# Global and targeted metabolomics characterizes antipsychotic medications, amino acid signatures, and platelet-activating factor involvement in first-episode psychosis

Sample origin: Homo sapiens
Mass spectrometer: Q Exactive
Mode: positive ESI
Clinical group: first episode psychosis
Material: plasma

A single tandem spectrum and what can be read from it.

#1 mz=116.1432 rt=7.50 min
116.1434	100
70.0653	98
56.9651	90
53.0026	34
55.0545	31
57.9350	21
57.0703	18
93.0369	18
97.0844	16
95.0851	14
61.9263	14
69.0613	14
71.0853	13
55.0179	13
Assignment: The ion is C7H18N+. A better scan would help confirm this.
